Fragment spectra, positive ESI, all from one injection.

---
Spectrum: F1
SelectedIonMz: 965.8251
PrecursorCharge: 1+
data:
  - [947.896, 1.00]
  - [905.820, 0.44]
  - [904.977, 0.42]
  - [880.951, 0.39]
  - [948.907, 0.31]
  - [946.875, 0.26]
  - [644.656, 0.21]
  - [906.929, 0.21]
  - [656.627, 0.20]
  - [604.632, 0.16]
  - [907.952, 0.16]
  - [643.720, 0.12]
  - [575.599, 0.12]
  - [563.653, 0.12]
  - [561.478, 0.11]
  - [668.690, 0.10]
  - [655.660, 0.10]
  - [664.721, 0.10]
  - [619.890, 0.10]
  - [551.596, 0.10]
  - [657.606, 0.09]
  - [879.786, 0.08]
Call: Tentative composition C61H109N2O6+. This ion alone may not settle the call. RT 27.6 min.

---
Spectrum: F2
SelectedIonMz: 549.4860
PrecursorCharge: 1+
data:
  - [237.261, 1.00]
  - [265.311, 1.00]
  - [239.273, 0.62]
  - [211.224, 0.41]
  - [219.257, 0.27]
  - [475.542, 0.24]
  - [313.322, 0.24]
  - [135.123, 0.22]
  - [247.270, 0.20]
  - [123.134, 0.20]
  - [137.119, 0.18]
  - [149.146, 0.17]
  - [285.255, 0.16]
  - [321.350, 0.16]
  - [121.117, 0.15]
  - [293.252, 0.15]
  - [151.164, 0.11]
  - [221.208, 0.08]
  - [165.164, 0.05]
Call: Ion formula C35H65O4+; adduct and structure open. This scan alone may not settle the call. RT 27.7 min.

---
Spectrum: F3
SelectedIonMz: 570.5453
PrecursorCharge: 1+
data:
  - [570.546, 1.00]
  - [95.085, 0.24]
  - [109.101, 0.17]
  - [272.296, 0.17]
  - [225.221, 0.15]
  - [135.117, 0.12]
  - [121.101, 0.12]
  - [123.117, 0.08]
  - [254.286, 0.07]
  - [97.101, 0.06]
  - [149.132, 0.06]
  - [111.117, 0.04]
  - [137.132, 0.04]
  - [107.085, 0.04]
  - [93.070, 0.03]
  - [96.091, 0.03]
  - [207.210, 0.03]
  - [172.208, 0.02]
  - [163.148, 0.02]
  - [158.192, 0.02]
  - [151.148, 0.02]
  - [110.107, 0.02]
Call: Fragments with one fitting formula: 163.148 C12H19+, 151.148 C11H19+, 149.132 C11H17+, 137.132 C10H17+, 135.117 C10H15+, 123.117 C9H15+, 121.101 C9H13+, 111.117 C8H15+, 109.101 C8H13+, 107.085 C8H11+, 97.101 C7H13+, 95.085 C7H11+, 93.070 C7H9+. No confident formula. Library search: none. RT 27.7 min.

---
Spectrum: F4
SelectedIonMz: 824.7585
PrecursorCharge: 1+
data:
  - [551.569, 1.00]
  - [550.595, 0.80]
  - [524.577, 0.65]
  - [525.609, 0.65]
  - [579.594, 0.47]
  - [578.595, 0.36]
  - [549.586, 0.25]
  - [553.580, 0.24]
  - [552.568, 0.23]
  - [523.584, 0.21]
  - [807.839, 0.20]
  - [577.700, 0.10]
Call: Tentative composition C51H100NO6+. The selected precursor is its M+2 isotope peak. RT 27.7 min.

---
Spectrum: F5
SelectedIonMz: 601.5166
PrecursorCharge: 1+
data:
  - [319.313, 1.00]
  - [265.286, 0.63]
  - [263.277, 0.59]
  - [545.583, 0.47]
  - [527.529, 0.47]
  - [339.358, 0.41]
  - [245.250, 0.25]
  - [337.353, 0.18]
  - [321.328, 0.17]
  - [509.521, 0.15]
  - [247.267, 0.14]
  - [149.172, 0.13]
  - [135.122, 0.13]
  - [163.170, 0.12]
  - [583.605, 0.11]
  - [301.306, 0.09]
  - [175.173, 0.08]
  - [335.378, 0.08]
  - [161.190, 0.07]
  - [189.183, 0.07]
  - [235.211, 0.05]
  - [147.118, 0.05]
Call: Tentative composition C39H69O4+. This scan alone may not settle the call. RT 27.8 min.

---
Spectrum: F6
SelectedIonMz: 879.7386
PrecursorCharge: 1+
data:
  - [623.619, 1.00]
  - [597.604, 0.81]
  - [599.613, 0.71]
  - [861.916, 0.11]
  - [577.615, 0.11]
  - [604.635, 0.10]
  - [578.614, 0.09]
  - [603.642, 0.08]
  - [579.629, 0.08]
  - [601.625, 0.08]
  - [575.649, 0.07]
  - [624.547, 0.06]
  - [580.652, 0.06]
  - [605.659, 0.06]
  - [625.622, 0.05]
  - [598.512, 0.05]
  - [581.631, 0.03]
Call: Ion formula C55H100NaO6+; adduct and structure open. This scan alone may not settle the call. RT 27.8 min.

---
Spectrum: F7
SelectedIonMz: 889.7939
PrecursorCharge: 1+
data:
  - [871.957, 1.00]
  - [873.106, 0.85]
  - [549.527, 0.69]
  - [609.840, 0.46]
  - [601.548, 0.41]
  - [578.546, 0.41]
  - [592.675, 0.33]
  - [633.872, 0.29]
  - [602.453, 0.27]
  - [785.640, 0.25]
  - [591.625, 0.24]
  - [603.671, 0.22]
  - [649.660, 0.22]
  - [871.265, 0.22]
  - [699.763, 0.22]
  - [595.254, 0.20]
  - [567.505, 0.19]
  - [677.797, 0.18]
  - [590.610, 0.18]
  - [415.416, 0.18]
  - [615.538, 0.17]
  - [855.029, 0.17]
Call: Tentative composition C55H105N2O6+. This ion alone may not settle the call. RT 27.8 min.

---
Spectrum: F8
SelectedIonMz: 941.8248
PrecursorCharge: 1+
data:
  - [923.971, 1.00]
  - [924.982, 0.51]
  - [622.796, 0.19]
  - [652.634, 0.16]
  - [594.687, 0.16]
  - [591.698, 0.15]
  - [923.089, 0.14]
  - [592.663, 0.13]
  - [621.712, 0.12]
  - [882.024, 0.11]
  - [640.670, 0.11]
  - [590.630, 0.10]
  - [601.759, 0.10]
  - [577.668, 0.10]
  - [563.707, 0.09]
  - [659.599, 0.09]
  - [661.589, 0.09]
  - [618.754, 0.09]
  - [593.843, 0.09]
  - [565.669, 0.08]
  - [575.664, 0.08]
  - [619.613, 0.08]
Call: Tentative composition C59H109N2O6+. This ion alone may not settle the call. RT 27.8 min.

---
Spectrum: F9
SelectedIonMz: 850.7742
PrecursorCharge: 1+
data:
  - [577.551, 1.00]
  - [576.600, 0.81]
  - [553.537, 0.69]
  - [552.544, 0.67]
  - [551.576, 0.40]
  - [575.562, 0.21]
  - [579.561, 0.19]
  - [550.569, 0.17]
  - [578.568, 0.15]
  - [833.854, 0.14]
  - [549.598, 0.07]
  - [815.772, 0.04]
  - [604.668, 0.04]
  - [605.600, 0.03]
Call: Ion formula C53H102NO6+; adduct and structure open. The selected precursor is its M+2 isotope peak. RT 27.9 min.

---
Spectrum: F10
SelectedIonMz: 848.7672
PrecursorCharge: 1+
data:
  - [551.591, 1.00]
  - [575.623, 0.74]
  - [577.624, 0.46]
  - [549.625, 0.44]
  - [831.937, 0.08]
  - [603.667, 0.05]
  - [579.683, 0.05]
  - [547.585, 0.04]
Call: Tentative composition C53H102NO6+. This scan alone may not settle the call. RT 28.0 min.

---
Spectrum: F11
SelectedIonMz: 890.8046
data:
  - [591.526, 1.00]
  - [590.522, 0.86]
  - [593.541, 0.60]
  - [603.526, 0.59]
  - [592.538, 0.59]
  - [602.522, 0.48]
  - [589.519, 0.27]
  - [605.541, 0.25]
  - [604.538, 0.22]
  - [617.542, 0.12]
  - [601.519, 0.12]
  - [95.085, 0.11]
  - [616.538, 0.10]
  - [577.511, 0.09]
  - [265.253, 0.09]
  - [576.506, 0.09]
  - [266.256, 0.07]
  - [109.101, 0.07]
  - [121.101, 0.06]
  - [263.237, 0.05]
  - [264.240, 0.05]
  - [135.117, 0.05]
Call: Tentative composition C56H106NO6+. The selected precursor is its M+2 isotope peak. RT 28.0 min.

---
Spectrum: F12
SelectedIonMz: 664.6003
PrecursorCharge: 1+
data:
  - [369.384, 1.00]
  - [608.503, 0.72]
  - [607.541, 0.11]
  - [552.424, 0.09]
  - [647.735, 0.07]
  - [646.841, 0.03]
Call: Tentative composition C45H78NO2+. This scan alone may not settle the call. Some main peaks are unassigned, so the spectrum may be mixed. RT 28.0 min.

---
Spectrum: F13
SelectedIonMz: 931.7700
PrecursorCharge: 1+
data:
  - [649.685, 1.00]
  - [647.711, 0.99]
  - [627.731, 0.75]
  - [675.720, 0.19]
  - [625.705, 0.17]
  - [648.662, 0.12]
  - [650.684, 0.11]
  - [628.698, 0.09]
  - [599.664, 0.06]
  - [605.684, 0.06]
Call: Ion formula C59H104NaO6+; adduct and structure open. This scan alone may not settle the call. RT 28.1 min.

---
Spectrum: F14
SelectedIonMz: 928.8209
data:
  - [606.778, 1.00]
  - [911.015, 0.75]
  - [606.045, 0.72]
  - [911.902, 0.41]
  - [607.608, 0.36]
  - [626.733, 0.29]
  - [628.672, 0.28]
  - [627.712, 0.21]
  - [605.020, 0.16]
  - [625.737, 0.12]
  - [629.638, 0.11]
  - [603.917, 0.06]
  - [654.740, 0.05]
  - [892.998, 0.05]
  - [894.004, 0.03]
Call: Tentative composition C59H108NO6+. The selected precursor is its M+2 isotope peak. RT 28.1 min.

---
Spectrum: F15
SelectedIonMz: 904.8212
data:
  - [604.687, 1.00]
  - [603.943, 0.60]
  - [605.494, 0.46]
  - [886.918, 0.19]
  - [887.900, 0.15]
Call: Tentative composition C57H108NO6+. The selected precursor is its M+2 isotope peak. RT 28.2 min.

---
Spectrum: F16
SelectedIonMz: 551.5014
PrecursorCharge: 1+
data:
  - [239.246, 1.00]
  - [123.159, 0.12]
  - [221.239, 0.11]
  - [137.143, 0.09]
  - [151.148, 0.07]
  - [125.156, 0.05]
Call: Ion formula C35H67O4+; adduct and structure open. This scan alone may not settle the call. RT 28.2 min.

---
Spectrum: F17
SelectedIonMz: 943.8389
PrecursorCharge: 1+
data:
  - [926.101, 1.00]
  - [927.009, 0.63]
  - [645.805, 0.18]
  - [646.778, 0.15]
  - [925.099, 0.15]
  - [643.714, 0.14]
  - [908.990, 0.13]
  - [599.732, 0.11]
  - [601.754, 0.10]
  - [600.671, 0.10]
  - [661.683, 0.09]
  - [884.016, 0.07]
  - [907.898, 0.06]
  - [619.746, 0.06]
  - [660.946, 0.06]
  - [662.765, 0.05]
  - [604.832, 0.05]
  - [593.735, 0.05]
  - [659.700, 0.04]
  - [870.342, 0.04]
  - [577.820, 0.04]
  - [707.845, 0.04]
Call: Ion formula C59H111N2O6+; adduct and structure open. This ion alone may not settle the call. RT 28.3 min.

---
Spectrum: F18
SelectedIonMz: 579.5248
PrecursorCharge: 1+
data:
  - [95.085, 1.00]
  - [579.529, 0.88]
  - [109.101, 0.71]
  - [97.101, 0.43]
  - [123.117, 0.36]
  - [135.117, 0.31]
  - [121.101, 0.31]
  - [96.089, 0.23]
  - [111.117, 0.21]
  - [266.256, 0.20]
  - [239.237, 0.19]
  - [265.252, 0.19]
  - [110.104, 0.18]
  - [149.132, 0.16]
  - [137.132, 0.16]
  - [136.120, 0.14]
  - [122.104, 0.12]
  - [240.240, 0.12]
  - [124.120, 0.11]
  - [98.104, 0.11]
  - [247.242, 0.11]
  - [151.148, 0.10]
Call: Fragments with one fitting formula: 151.148 C11H19+, 149.132 C11H17+, 137.132 C10H17+, 135.117 C10H15+, 123.117 C9H15+, 121.101 C9H13+, 111.117 C8H15+, 109.101 C8H13+, 97.101 C7H13+, 95.085 C7H11+. No confident formula. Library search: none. RT 28.3 min.

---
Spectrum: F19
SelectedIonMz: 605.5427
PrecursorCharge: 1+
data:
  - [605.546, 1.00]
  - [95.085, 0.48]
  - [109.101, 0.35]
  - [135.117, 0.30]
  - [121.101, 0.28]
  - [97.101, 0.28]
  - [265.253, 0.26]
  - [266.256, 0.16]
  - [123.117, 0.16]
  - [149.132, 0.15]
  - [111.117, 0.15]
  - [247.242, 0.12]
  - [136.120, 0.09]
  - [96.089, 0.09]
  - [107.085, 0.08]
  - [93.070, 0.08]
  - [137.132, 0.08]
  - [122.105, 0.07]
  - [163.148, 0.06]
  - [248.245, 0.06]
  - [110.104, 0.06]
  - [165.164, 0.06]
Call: Fragments with one fitting formula: 165.164 C12H21+, 163.148 C12H19+, 149.132 C11H17+, 137.132 C10H17+, 135.117 C10H15+, 123.117 C9H15+, 121.101 C9H13+, 111.117 C8H15+, 109.101 C8H13+, 107.085 C8H11+, 97.101 C7H13+, 95.085 C7H11+, 93.070 C7H9+. No confident formula. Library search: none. RT 28.3 min.

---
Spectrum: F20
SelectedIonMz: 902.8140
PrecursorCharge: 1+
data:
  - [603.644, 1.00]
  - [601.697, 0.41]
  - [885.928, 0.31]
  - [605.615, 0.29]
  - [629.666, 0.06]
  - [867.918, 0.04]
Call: Tentative composition C57H108NO6+. RT 28.3 min.

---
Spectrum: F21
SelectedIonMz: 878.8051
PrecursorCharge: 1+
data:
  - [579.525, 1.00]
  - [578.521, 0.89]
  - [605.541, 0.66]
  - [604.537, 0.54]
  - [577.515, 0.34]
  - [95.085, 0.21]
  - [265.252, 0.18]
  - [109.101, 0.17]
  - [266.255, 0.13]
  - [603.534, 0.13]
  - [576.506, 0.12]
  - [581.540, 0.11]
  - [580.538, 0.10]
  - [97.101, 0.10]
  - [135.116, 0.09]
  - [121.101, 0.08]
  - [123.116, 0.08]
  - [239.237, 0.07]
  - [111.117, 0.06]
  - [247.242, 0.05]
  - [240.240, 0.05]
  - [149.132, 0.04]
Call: Tentative composition C55H106NO6+. The selected precursor is its M+2 isotope peak. RT 28.3 min.

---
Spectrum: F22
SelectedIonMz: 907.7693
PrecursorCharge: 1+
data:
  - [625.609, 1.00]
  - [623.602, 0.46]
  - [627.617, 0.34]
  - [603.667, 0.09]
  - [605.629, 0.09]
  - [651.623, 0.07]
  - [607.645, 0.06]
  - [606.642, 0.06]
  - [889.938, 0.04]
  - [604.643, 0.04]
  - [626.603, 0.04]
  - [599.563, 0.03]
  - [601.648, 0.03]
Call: Ion formula C57H104NaO6+; adduct and structure open. This scan alone may not settle the call. RT 28.3 min.

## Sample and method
Acquired on: LTQ Velos ETD
Sample: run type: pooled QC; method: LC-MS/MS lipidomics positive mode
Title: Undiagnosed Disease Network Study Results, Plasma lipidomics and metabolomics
